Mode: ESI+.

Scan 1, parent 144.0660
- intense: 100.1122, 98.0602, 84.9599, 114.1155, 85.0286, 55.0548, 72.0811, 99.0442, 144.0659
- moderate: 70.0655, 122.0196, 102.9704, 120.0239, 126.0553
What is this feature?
The ion is C6H10NO3+. (p = 0.98). Observed at 20 s.
Fragment ions: m/z 144.0659 C6H10NO3+ precursor; m/z 126.0553 C6H8NO2+ (H2O lost); m/z 99.0442 C5H7O2+ (CH3NO lost); m/z 98.0602 C5H8NO+ (CH2O2 lost); m/z 85.0286 C4H5O2+ (C2H5NO lost); m/z 72.0811 C4H10N+ (C2O3 lost); m/z 70.0655 C4H8N+ (C2H2O3 lost); m/z 55.0548 C4H7+ (C2H3NO3 lost)

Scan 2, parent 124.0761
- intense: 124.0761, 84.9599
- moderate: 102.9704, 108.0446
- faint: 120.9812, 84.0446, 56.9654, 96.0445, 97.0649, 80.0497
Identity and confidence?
The ion is C7H10NO+. Possibly formed in the source. Observed at 22 s.

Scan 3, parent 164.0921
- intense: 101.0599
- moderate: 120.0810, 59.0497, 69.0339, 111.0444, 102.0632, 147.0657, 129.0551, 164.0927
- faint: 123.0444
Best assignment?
Ion C6H14NO4+, likely [M+NH4]+ of C6H10O4; structure open. (p = 0.78). Observed at 26 s.
Fragment ions: m/z 164.0927 C6H14NO4+ precursor; m/z 147.0657 C6H11O4+ (NH3 lost); m/z 129.0551 C6H9O3+ (H2O + NH3 lost); m/z 111.0444 C6H7O2+ (2 H2O + NH3 lost); m/z 101.0599 C5H9O2+ (CH5NO2 lost); m/z 69.0339 C4H5O+ (C2H9NO3 lost); m/z 59.0497 C3H7O+

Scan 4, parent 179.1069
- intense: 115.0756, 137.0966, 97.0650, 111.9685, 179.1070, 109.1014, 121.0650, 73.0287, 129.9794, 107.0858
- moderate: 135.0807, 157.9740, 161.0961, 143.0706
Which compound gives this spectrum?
Ion C11H15O2+, likely [M+H]+ of C11H14O2; structure open. (p = 0.85). Observed at 36 s.
Fragment ions: m/z 179.1070 C11H15O2+ precursor; m/z 161.0961 C11H13O+ (H2O lost); m/z 135.0807 C9H11O+ (C2H4O lost); m/z 121.0650 C8H9O+ (C3H6O lost); m/z 115.0756 C6H11O2+ (C5H4 lost); m/z 109.1014 C8H13+ (C3H2O2 lost); m/z 107.0858 C8H11+ (C3H4O2 lost); m/z 97.0650 C6H9O+ (C5H6O lost); m/z 73.0287 C3H5O2+

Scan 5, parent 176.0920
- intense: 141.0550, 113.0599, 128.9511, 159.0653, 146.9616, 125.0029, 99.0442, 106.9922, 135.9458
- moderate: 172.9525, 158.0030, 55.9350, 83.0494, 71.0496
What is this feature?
Ion C7H14NO4+, likely [M+NH4]+ of C7H10O4; structure open. Some main peaks are unassigned, so the spectrum may be mixed. Observed at 44 s.

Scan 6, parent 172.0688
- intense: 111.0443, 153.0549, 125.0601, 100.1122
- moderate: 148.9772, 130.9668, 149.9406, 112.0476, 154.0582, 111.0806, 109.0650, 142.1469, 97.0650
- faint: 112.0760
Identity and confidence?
Ion C8H11O4+, likely [M+H]+ of C8H10O4; structure open. What was isolated is the M+1 isotope of that ion. (p = 0.91). Observed at 89 s.

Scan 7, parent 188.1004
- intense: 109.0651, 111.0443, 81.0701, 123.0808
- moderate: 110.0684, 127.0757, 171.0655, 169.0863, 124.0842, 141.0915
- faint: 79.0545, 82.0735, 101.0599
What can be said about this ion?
Ion C9H15O4+, likely [M+H]+ of C9H14O4; structure open. What was isolated is the M+1 isotope of that ion. (p = 0.81). Observed at 94 s.

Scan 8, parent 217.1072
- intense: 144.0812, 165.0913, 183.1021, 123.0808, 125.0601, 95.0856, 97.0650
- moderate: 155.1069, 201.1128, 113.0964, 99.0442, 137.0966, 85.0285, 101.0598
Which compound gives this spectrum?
The ion is C10H17O5+. This ion alone may not settle the call. Observed at 111 s.

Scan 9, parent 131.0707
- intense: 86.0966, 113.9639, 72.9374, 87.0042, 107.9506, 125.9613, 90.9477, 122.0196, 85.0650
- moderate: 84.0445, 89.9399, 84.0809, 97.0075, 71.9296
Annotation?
Precursor loses CH2O2 to 85.0650. Small ions: 85.0650 C5H9O+, 84.0445 C4H6NO+. Formula: undetermined. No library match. Observed at 113 s.

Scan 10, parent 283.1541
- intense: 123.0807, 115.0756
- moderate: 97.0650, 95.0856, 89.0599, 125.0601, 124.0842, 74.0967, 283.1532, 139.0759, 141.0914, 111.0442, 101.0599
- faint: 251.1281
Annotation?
Ion C15H23O5+, likely [M+H]+ of C15H22O5; structure open. (p = 0.89). Observed at 132 s.
Fragment ions: m/z 283.1532 C15H23O5+ precursor; m/z 251.1281 C14H19O4+ (CH4O lost); m/z 141.0914 C8H13O2+; m/z 139.0759 C8H11O2+; m/z 125.0601 C7H9O2+; m/z 115.0756 C6H11O2+; m/z 111.0442 C6H7O2+; m/z 101.0599 C5H9O2+; m/z 97.0650 C6H9O+; m/z 95.0856 C7H11+; m/z 89.0599 C4H9O2+

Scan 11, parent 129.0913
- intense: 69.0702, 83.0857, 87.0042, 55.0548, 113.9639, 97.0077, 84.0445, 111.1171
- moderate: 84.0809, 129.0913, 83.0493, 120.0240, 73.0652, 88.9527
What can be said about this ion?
Precursor loses CH2O2 to 83.0857, C2H6O to 83.0493, C2H4O2 to 69.0702. Small ions: 84.0809 C5H10N+, 84.0445 C4H6NO+, 83.0857 C6H11+, 83.0493 C5H7O+, 73.0652 C4H9O+, 69.0702 C5H9+, 55.0548 C4H7+. Formula: undetermined. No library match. Observed at 133 s.

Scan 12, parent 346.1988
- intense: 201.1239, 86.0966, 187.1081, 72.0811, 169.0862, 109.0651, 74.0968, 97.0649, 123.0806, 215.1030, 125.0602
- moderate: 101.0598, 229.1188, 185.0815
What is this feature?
Ion C15H28N3O6+, likely [M+H]+ of C15H27N3O6; structure open. This scan alone may not settle the call. (p = 0.88). Observed at 141 s.
Possible structures for C15H27N3O6 [M+H]+ (probability): 0.11 Leu-Asp-Val, CC(C)CC(N)C(=O)NC(CC(=O)O)C(=O)NC(C(=O)O)C(C)C; 0.10 Asp-Leu-Val, CC(C)CC(NC(=O)C(N)CC(=O)O)C(=O)NC(C(=O)O)C(C)C; 0.07 Asp-Ile-Val, CCC(C)C(NC(=O)C(N)CC(=O)O)C(=O)NC(C(=O)O)C(C)C; 0.04 Ile-Asp-Val, CCC(C)C(N)C(=O)NC(CC(=O)O)C(=O)NC(C(=O)O)C(C)C; 0.68 other
Fragment ions: m/z 229.1188 C10H17N2O4+; m/z 215.1030 C9H15N2O4+; m/z 201.1239 C9H17N2O3+; m/z 187.1081 C8H15N2O3+; m/z 185.0815 C9H13O4+; m/z 169.0862 C9H13O3+; m/z 125.0602 C7H9O2+; m/z 109.0651 C7H9O+; m/z 101.0598 C5H9O2+; m/z 97.0649 C6H9O+; m/z 86.0966 C5H12N+; m/z 74.0968 C4H12N+; m/z 72.0811 C4H10N+

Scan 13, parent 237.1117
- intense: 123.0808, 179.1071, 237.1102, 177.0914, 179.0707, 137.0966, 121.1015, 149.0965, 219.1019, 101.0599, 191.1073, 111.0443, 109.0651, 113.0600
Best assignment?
Precursor loses H2O to 219.1019, CH2O2 to 191.1073, C2H4O2 to 177.0914. Ranked ion formulas (unconfirmed): C13H17O4+ (100% of fragment height). The first would be C13H16O4 as [M+H]+. If C13H17O4+: main product ions: 219.1019 C13H15O3+, 191.1073 C12H15O2+, 179.1071 C11H15O2+, 179.0707 C10H11O3+, 177.0914 C11H13O2+, 149.0965 C10H13O+, 113.0600 C6H9O2+, 111.0443 C6H7O2+, 109.0651 C7H9O+, 101.0599 C5H9O2+. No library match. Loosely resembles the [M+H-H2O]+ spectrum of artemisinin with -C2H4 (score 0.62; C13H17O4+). Observed at 164 s.

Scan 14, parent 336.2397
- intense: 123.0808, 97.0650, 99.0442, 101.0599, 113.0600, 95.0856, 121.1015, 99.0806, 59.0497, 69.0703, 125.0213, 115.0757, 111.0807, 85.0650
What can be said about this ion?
Ion C16H34NO6+, likely [M+NH4]+ of C16H30O6; structure open. (p = 0.85). Observed at 208 s.
Fragment ions: m/z 115.0757 C6H11O2+; m/z 113.0600 C6H9O2+; m/z 111.0807 C7H11O+; m/z 101.0599 C5H9O2+; m/z 99.0806 C6H11O+; m/z 99.0442 C5H7O2+; m/z 97.0650 C6H9O+; m/z 95.0856 C7H11+; m/z 85.0650 C5H9O+; m/z 69.0703 C5H9+; m/z 59.0497 C3H7O+

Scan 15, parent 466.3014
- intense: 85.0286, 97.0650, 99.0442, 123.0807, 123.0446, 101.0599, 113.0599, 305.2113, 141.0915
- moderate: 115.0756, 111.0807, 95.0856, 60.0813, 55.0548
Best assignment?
Ion C22H44NO9+, likely [M+NH4]+ of C22H40O9; structure open. (p = 0.89). Observed at 244 s.
Fragment ions: m/z 305.2113 C19H29O3+; m/z 141.0915 C8H13O2+; m/z 123.0446 C7H7O2+; m/z 115.0756 C6H11O2+; m/z 113.0599 C6H9O2+; m/z 111.0807 C7H11O+; m/z 101.0599 C5H9O2+; m/z 99.0442 C5H7O2+; m/z 97.0650 C6H9O+; m/z 95.0856 C7H11+; m/z 85.0286 C4H5O2+; m/z 55.0548 C4H7+

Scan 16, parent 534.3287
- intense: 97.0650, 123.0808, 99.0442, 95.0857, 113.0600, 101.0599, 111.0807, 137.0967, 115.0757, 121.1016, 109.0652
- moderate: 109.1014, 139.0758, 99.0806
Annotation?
Ranked ion formulas (unconfirmed): C26H48NO10+ (100% of fragment height); C27H52NO5S2+ (100% of fragment height). If C26H48NO10+: fragment formulas: 139.0758 C8H11O2+, 115.0757 C6H11O2+, 113.0600 C6H9O2+, 111.0807 C7H11O+, 109.1014 C8H13+, 109.0652 C7H9O+, 101.0599 C5H9O2+, 99.0806 C6H11O+, 99.0442 C5H7O2+, 97.0650 C6H9O+, 95.0857 C7H11+. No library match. Observed at 258 s.

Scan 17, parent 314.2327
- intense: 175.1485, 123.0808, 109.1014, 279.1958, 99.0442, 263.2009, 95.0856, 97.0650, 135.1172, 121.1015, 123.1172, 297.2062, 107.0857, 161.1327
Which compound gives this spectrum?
Ion C17H32NO4+, likely [M+NH4]+ of C17H28O4; structure open. (p = 0.99). Observed at 259 s.
Possible structures for C17H28O4 [M+NH4]+ (probability): 0.10 10-Deoxymethynolide, CCC1OC(=O)C(C)C(O)C(C)CC(C)C(=O)C=CC1C; 0.90 other
Fragment ions: m/z 297.2062 C17H29O4+ (NH3 lost); m/z 279.1958 C17H27O3+ (H2O + NH3 lost); m/z 161.1327 C12H17+; m/z 135.1172 C10H15+; m/z 123.1172 C9H15+; m/z 109.1014 C8H13+; m/z 107.0857 C8H11+; m/z 99.0442 C5H7O2+; m/z 97.0650 C6H9O+; m/z 95.0856 C7H11+

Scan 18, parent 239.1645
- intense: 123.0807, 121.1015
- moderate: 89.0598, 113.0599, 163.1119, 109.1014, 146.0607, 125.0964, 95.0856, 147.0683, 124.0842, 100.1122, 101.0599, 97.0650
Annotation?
Ion C14H23O3+, likely [M+H]+ of C14H22O3; structure open. (p = 0.82). Observed at 282 s.
Fragment ions: m/z 163.1119 C11H15O+ (C3H8O2 lost); m/z 125.0964 C8H13O+; m/z 113.0599 C6H9O2+; m/z 109.1014 C8H13+; m/z 101.0599 C5H9O2+; m/z 97.0650 C6H9O+; m/z 95.0856 C7H11+

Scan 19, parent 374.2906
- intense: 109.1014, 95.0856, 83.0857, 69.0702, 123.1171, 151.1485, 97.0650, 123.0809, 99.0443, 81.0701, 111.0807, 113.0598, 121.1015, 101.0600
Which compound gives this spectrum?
Ion C20H40NO5+, likely [M+NH4]+ of C20H36O5; structure open. (p = 0.88). Observed at 308 s.
Fragment ions: m/z 151.1485 C11H19+; m/z 123.1171 C9H15+; m/z 113.0598 C6H9O2+; m/z 111.0807 C7H11O+; m/z 109.1014 C8H13+; m/z 101.0600 C5H9O2+; m/z 99.0443 C5H7O2+; m/z 97.0650 C6H9O+; m/z 95.0856 C7H11+; m/z 83.0857 C6H11+; m/z 81.0701 C6H9+; m/z 69.0702 C5H9+

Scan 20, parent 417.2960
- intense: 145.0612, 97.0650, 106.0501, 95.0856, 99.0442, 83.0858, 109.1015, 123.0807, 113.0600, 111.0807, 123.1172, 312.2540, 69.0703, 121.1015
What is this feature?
Ion C21H41N2O6+, likely [M+H]+ of C21H40N2O6; structure open. Class: Carboxylic acids and derivatives. This scan alone may not settle the call. (p = 0.90). Observed at 309 s.
Possible structures for C21H40N2O6 [M+H]+ (probability): 0.11 CCCCCCCCCCCCCC(O)CC(=O)NCC(=O)NC(CO)C(=O)O (in silico); 0.05 CC(C)CCCCCCCCCCC(O)CC(=O)NCC(=O)NC(CO)C(=O)O (in silico); 0.84 other
Fragment ions: m/z 312.2540 C18H34NO3+; m/z 145.0612 C5H9N2O3+; m/z 123.1172 C9H15+; m/z 113.0600 C6H9O2+; m/z 111.0807 C7H11O+; m/z 109.1015 C8H13+; m/z 106.0501 C3H8NO3+; m/z 99.0442 C5H7O2+; m/z 97.0650 C6H9O+; m/z 95.0856 C7H11+; m/z 83.0858 C6H11+; m/z 69.0703 C5H9+

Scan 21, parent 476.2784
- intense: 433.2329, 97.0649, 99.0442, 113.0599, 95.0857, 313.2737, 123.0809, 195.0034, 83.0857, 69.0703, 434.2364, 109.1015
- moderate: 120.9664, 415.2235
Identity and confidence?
Small ions: 113.0599 C6H9O2+, 109.1015 C8H13+, 99.0442 C5H7O2+, 97.0649 C6H9O+, 95.0857 C7H11+, 83.0857 C6H11+, 69.0703 C5H9+. Formula: undetermined. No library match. Observed at 313 s.

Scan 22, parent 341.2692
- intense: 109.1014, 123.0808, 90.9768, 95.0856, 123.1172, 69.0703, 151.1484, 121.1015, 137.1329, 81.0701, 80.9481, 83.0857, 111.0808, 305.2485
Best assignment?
Ion C20H37O4+, likely [M+H]+ of C20H36O4; structure open. (p = 0.85). Observed at 313 s.
Fragment ions: m/z 305.2485 C20H33O2+ (2 H2O lost); m/z 151.1484 C11H19+; m/z 137.1329 C10H17+; m/z 123.1172 C9H15+; m/z 111.0808 C7H11O+; m/z 109.1014 C8H13+; m/z 95.0856 C7H11+; m/z 83.0857 C6H11+; m/z 81.0701 C6H9+; m/z 69.0703 C5H9+

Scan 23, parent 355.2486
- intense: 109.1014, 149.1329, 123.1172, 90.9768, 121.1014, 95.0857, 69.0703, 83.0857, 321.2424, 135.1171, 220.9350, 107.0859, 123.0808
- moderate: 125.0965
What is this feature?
Ion C20H35O5+, likely [M+H]+ of C20H34O5; structure open. (p = 0.86). Observed at 321 s.
Fragment ions: m/z 149.1329 C11H17+; m/z 135.1171 C10H15+; m/z 125.0965 C8H13O+; m/z 123.1172 C9H15+; m/z 109.1014 C8H13+; m/z 107.0859 C8H11+; m/z 95.0857 C7H11+; m/z 83.0857 C6H11+; m/z 69.0703 C5H9+

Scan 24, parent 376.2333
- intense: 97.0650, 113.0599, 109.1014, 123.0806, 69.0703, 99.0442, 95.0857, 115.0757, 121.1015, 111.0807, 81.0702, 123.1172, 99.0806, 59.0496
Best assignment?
Ion formula probably C18H34NO7+. (p = 0.75). Observed at 325 s.
Fragment ions: m/z 123.1172 C9H15+; m/z 115.0757 C6H11O2+; m/z 113.0599 C6H9O2+; m/z 111.0807 C7H11O+; m/z 109.1014 C8H13+; m/z 99.0806 C6H11O+; m/z 99.0442 C5H7O2+; m/z 97.0650 C6H9O+; m/z 95.0857 C7H11+; m/z 81.0702 C6H9+; m/z 69.0703 C5H9+; m/z 59.0496 C3H7O+

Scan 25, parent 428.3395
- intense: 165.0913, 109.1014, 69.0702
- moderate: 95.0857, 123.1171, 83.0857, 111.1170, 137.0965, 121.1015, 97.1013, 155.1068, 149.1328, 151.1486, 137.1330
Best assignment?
Ranked ion formulas (unconfirmed): C24H46NO5+ (100% of fragment height). If C24H46NO5+: fragment formulas: 165.0913 C10H13O2+, 155.1068 C9H15O2+, 151.1486 C11H19+, 149.1328 C11H17+, 137.1330 C10H17+, 123.1171 C9H15+, 111.1170 C8H15+, 109.1014 C8H13+, 97.1013 C7H13+, 95.0857 C7H11+, 83.0857 C6H11+, 69.0702 C5H9+. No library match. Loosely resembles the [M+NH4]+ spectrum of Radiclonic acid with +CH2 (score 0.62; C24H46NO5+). Observed at 362 s.

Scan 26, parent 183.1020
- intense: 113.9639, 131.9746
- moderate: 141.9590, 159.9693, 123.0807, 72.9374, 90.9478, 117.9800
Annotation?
Reads as inorganic or metal-containing ion. (p = 0.80). Observed at 536 s.

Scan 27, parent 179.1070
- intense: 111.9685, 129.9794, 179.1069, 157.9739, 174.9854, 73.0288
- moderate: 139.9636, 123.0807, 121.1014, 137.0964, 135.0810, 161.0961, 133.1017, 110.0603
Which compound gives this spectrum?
The ion is C11H15O2+. This scan alone may not settle the call. Some main peaks are unassigned, so the spectrum may be mixed. Observed at 596 s.

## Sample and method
Source: Mus musculus
Mass spectrometer: Q Exactive
Material: feces
Treatment: mono-colonized with Bacteroides fragilis
Dataset: Mono-Colonized GF Reporter Mice
